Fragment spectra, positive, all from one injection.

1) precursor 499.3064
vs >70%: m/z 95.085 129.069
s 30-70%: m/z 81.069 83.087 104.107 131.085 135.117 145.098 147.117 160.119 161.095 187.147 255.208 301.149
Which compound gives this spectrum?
Ion formula probably C30H43O6+. Confidence 0.84. It comes off at 1.0 min.
Annotated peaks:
- 81.069 C6H9+
- 95.085 C7H11+
- 129.069 C10H9+
- 131.085 C10H11+
- 135.117 C10H15+
- 147.117 C11H15+
- 161.095 C11H13O+
- 187.147 C14H19+
- 255.208 C19H27+

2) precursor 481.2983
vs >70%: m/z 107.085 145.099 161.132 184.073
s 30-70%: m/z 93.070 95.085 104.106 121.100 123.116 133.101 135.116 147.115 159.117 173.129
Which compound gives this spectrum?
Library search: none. No confident formula. Small ions: 161.132 C12H17+, 159.117 C12H15+, 135.116 C10H15+, 133.101 C10H13+, 123.116 C9H15+, 121.100 C9H13+, 107.085 C8H11+, 104.106 C5H14NO+, 95.085 C7H11+, 93.070 C7H9+. Possible markers: 104.106 (choline). It comes off at 1.0 min.

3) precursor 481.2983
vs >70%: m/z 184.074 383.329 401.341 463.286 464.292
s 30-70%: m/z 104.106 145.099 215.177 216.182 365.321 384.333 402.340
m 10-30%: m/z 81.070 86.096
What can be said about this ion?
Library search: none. No confident formula. Losses from the precursor: H2O to 463.286, SO3 to 401.341. Small ions: 104.106 C5H14NO+, 86.096 C5H12N+, 81.070 C6H9+. Possible markers: 104.106 (choline). It comes off at 1.0 min.

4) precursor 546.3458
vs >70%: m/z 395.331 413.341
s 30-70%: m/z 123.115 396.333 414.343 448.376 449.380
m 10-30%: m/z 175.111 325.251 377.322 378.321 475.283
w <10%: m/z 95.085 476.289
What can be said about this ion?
Ion formula probably C28H52NO7S+. This scan alone may not settle the call. It comes off at 1.0 min.

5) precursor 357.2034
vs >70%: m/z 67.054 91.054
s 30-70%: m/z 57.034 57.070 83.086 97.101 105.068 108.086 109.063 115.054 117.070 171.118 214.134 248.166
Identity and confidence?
C20H30NaO4+; most likely C20H30O4 as [M+Na]+. No structure assigned. Confidence 0.76. It comes off at 1.1 min.
Annotated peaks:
- 57.034 C3H5O+
- 57.070 C4H9+
- 67.054 C5H7+
- 91.054 C7H7+
- 97.101 C7H13+
- 115.054 C9H7+
- 117.070 C9H9+
- 214.134 C15H18O+•

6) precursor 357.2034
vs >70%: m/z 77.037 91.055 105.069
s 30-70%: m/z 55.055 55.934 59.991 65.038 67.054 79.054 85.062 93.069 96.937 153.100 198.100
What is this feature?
C20H30NaO4+; most likely C20H30O4 as [M+Na]+. No structure assigned. Confidence 0.82. It comes off at 1.1 min.
Annotated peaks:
- 55.055 C4H7+
- 65.038 C5H5+
- 67.054 C5H7+
- 77.037 C6H5+
- 79.054 C6H7+
- 91.055 C7H7+
- 93.069 C7H9+
- 105.069 C8H9+
- 198.100 C12H15NaO+•

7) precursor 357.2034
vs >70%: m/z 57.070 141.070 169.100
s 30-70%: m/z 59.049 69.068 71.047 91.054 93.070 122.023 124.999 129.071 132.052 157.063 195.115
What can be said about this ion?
Ion formula probably C20H30NaO4+. Confidence 0.60. It comes off at 1.2 min.
Annotated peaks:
- 57.070 C4H9+
- 59.049 C3H7O+
- 91.054 C7H7+
- 93.070 C7H9+
- 141.070 C11H9+
- 157.063 C9H10NaO+
- 169.100 C13H13+ loss of C7H17NaO4

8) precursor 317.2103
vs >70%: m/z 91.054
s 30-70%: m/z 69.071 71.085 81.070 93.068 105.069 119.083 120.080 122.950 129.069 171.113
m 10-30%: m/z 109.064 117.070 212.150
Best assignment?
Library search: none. No confident formula. Small ions: 129.069 C10H9+, 117.070 C9H9+, 91.054 C7H7+, 81.070 C6H9+, 71.085 C5H11+, 69.071 C5H9+. Possible markers: 91.054 (benzyl or tropylium). It comes off at 1.2 min.

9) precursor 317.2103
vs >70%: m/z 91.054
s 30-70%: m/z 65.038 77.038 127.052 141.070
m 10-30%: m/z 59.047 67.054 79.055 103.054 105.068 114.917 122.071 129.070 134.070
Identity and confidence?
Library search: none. No confident formula. Small ions: 141.070 C11H9+, 103.054 C8H7+, 91.054 C7H7+, 77.038 C6H5+, 67.054 C5H7+, 65.038 C5H5+. Possible markers: 91.054 (benzyl or tropylium). It comes off at 1.2 min.

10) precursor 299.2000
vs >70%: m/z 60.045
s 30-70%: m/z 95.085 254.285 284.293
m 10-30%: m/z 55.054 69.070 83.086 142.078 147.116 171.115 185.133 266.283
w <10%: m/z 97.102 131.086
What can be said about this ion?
Ion formula probably C20H27O2+. Much of the strong signal is not assigned to this ion. It comes off at 1.3 min.

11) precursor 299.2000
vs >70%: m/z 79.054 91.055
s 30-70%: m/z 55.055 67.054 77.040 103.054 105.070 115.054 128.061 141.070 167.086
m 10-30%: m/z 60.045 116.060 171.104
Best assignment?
Likely Norethynodrel, C#CC1(O)CCC2C3CCC4=C(CCC(=O)C4)C3CCC21C (C20H26O2, [M+H]+). Confidence 0.77. It comes off at 1.3 min.
Annotated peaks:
- 55.055 C4H7+
- 67.054 C5H7+
- 79.054 C6H7+
- 91.055 C7H7+
- 103.054 C8H7+ loss of C12H20O2
- 105.070 C8H9+ loss of C12H18O2
- 115.054 C9H7+ loss of C11H20O2
- 128.061 C10H8+•
- 141.070 C11H9+ loss of C9H18O2
- 167.086 C13H11+ loss of C7H16O2
Possible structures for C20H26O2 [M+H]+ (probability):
- 77% Norethynodrel, C#CC1(O)CCC2C3CCC4=C(CCC(=O)C4)C3CCC21C
- 23% not listed

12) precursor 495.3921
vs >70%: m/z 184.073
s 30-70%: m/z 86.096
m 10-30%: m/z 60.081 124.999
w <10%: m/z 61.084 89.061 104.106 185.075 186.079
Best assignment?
Ion formula probably C25H56N2O5P+. Confidence 0.68. It comes off at 1.3 min.
Annotated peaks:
- 60.081 C3H10N+
- 86.096 C5H12N+
- 104.106 C5H14NO+
- 124.999 C2H6O4P+
- 184.073 C5H15NO4P+

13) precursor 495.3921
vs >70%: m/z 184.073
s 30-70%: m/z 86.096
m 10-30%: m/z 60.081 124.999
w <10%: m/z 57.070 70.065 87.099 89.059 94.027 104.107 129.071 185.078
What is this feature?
Ion formula probably C25H56N2O5P+. Confidence 0.68. It comes off at 1.3 min.
Annotated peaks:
- 60.081 C3H10N+
- 86.096 C5H12N+
- 104.107 C5H14NO+
- 124.999 C2H6O4P+
- 184.073 C5H15NO4P+

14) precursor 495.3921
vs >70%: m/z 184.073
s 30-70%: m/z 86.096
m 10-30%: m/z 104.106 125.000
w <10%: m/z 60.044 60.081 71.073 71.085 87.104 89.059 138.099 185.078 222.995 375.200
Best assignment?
Ion formula probably C25H56N2O5P+. Confidence 0.68. It comes off at 1.3 min.
Annotated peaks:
- 60.044 C2H6NO+
- 60.081 C3H10N+
- 71.085 C5H11+
- 86.096 C5H12N+
- 104.106 C5H14NO+
- 125.000 C2H6O4P+
- 184.073 C5H15NO4P+

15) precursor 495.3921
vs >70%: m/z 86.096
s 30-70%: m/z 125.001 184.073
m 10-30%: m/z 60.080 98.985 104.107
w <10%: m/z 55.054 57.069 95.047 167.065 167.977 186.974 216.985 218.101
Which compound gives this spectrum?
Ion formula probably C25H56N2O5P+. Confidence 0.68. It comes off at 1.4 min.
Annotated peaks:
- 55.054 C4H7+
- 57.069 C4H9+
- 60.080 C3H10N+
- 86.096 C5H12N+
- 98.985 H4O4P+
- 104.107 C5H14NO+
- 184.073 C5H15NO4P+

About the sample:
Source: Tunicata
MS platform: 6545 Q-TOF LC/MS
Preparation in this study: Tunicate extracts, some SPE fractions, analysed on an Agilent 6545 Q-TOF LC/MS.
Material: tunicate
Method: Agilent 6545 Q-TOF LC/MS
Project: South African Tunicate 2018 collection in Algoa Bay
